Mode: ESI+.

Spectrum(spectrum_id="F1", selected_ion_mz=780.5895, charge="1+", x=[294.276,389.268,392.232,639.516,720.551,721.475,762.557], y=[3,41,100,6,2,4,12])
Tentative composition C45H83NO7P+. This scan alone may not settle the call. Confidence 0.86. It comes off at 22.8 min.
Peak formulas, by exact mass: 389.268: C24H37O4+; 762.557: C45H79O7P+•

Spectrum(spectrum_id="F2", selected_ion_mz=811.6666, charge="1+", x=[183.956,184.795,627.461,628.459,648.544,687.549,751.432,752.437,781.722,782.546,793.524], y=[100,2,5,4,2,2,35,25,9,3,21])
C47H92N2O6P+; most likely C47H91N2O6P as [M+H]+. No structure assigned. This scan alone may not settle the call. Confidence 0.74. It comes off at 22.9 min.

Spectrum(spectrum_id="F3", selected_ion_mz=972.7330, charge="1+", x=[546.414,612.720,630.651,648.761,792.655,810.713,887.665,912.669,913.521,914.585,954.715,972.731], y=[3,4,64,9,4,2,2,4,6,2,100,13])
Tentative composition C54H102NO13+. This scan alone may not settle the call. It comes off at 22.9 min.

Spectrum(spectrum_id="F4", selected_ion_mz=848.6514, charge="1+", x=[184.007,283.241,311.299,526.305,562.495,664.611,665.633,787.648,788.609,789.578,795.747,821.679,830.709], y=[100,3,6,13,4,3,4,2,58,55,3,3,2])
The ion is C50H91NO7P+. Class: Glycerophospholipids. This scan alone may not settle the call. Confidence 0.97. It comes off at 22.7 min.
Peak formulas, by exact mass: 526.305: C28H47O7P+•; 788.609: C48H85O6P+•; 789.578: C47H82O7P+ (C3H9N lost)

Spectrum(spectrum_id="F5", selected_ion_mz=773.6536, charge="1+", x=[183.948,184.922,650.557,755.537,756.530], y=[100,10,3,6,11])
Tentative composition C44H90N2O6P+. This scan alone may not settle the call. Much of the strong signal is not assigned to this ion. It comes off at 22.8 min.

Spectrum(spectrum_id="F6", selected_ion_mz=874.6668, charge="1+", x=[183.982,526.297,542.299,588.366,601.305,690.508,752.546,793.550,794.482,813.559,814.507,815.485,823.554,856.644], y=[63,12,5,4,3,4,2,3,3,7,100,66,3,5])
Tentative composition C52H93NO7P+. This scan alone may not settle the call. Much of the strong signal is not assigned to this ion. It comes off at 22.9 min.

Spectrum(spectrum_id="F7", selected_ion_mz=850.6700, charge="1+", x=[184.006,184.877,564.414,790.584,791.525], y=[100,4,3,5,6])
Tentative composition C50H93NO7P+. This scan alone may not settle the call. It comes off at 22.9 min.

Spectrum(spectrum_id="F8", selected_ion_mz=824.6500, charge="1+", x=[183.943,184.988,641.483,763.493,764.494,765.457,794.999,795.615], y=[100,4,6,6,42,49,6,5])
Tentative composition C48H91NO7P+. This scan alone may not settle the call. Much of the strong signal is not assigned to this ion. It comes off at 22.8 min.

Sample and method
Mass spectrometer: LTQ Velos ETD
Sample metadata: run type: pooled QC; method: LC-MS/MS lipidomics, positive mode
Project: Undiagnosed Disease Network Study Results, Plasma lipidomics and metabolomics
